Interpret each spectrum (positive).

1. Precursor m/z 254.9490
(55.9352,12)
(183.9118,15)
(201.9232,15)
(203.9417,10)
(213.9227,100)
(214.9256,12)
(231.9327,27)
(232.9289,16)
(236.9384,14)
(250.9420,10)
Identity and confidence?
Reads as inorganic or metal-containing ion. (p = 0.80). RT 1.7 min.

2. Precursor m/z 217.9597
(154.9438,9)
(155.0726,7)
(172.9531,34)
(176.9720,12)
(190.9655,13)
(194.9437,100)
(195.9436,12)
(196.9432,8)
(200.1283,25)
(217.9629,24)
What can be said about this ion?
Reads as inorganic or metal-containing ion. (p = 0.80). RT 1.7 min.

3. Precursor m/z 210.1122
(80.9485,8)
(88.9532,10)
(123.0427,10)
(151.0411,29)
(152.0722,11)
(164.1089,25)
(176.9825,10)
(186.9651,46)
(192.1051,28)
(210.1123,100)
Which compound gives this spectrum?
C11H16NO3+; most likely C11H15NO3 as [M+H]+. No structure assigned. RT 1.7 min.

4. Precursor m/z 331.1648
(224.1071,11) C15H14NO+ loss of C3H9NO3
(239.1175,27) C15H15N2O+ loss of C3H8O3
(240.1219,5)
(254.1171,100) C16H16NO2+ loss of C2H7NO2
(255.1205,22)
(281.1279,6) C17H17N2O2+ loss of CH6O2
(282.1110,19) C17H16NO3+ loss of CH7NO
(296.1271,12) C18H18NO3+ loss of H2O + NH3
(299.1381,15) C17H19N2O3+ loss of CH4O
(331.1642,14) C18H23N2O4+ precursor
Annotation?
C18H23N2O4+; most likely C18H22N2O4 as [M+H]+. No structure assigned. (p = 0.82). RT 1.8 min.

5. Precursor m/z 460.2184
(81.0704,9) C6H9+
(84.0812,7) C5H10N+
(123.1170,48) C9H15+
(145.0504,9) C6H9O4+
(162.0769,7) C6H12NO4+
(202.1074,100) C9H16NO4+
(251.7782,6)
(254.1853,7)
(260.1153,22)
(314.3874,7)
Identity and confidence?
Best ion formula, uncertain: C21H34NO10+. (p = 0.58). RT 1.8 min.
Structure candidates for C21H33NO10 [M+H]+, most likely first: CC1(C)CC(OC(=O)CCC(=O)O)CC(C)(C)N1CCOC(=O)CCC(=O)OCC(=O)O (in silico), p=11% | something else, p=89%

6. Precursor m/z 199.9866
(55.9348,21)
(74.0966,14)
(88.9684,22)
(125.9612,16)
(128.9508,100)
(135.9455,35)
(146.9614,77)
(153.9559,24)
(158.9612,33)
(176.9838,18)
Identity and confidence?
Reads as inorganic or metal-containing ion. (p = 0.80). RT 1.8 min.

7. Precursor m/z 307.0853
(93.0335,5) C6H5O+
(120.0445,8) C7H6NO+ (piece *c1ccc(NC=O)cc1)
(123.0791,10) C6H9N3+•
(124.0871,35) C6H10N3+ (piece *Nc1nc(C)cc(C)n1)
(136.0395,11) C7H6NO2+ loss of C6H9N3OS
(148.0506,9) C7H6N3O+ loss of C6H9NO2S
(184.0064,24) C7H6NO3S+ (piece *S(=O)(=O)c1ccc(NC=O)cc1)
(204.0438,38) C6H10N3O3S+ loss of C7H5N
(241.1081,14) C13H13N4O+ loss of H2O2S
(307.0850,100) C13H15N4O3S+ precursor
Annotation?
Likely Cc1cc(C)nc(NS(=O)(=O)c2ccc(NC=O)cc2)n1 (C13H14N4O3S, [M+H]+). Class: Benzene and substituted derivatives. (p = 0.73). RT 1.8 min.
Structure candidates for C13H14N4O3S [M+H]+, most likely first: Cc1cc(C)nc(NS(=O)(=O)c2ccc(NC=O)cc2)n1, p=73% | something else, p=27%

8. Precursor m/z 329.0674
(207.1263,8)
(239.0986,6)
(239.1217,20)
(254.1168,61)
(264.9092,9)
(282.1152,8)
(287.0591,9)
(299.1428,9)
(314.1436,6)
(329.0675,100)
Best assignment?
The ion is C13H14N4NaO3S+. This ion alone may not settle the call. RT 1.8 min.

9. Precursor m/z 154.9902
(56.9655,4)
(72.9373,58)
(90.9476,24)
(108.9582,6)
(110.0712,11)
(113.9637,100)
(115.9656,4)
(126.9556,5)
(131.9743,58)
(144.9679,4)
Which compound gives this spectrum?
Reads as inorganic or metal-containing ion. (p = 0.80). RT 1.8 min.

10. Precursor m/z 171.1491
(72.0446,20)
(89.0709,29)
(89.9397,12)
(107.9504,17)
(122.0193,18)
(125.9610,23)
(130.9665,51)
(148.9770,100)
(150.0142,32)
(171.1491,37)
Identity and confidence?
Best ion formula, uncertain: C9H19N2O+. This scan alone may not settle the call. Much of the strong signal is not assigned to this ion. RT 1.9 min.

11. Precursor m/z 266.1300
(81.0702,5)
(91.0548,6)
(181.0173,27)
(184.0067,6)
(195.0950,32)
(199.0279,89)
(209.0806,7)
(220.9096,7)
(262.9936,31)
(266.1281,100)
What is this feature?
Best ion formula, uncertain: C16H16N3O+. This scan alone may not settle the call. Much of the strong signal is not assigned to this ion. RT 1.9 min.

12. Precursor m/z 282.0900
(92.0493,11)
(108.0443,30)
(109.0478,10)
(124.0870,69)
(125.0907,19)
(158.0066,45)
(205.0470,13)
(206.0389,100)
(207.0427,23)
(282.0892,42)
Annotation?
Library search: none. Ranked ion formulas (unconfirmed): C12H16N3O3S+ (score 0.61, explains 79%). The first would be C12H15N3O3S as [M+H]+. Assuming C12H16N3O3S+: fragments: 206.0389 C9H8N3OS+, 124.0870 C6H10N3+, 108.0443 C6H6NO+, 92.0493 C6H6N+. RT 1.9 min.

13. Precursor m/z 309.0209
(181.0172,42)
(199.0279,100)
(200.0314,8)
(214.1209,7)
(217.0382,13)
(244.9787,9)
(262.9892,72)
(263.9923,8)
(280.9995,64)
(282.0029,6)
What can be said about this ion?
Probably not a sample metabolite as such: calcium adduct ion, CaC11H13N2O4S+. (p = 0.67). RT 1.9 min.

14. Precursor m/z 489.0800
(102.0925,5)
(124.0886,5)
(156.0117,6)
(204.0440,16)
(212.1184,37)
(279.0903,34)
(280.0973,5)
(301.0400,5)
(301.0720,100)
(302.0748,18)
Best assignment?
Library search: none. Ranked ion formulas (unconfirmed): C13H23N4O12P2+ (score 0.10, explains 96%). RT 1.9 min.

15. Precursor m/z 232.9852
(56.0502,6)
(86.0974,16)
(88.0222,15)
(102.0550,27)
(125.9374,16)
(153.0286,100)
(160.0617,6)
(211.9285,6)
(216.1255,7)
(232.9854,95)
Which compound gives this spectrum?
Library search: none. No formula scored well. Neutral losses: SO3 to 153.0286. Small ions: 153.0286 C6H5N2O3+. RT 1.9 min.

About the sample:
Sample origin: Homo sapiens
MS platform: Q Exactive
Preparation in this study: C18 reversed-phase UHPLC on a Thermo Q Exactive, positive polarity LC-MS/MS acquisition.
Run details: method: C18 RP-UHPLC, positive mode, Q Exactive; material: blood plasma
Dataset: ONR HumanStudy
MassIVE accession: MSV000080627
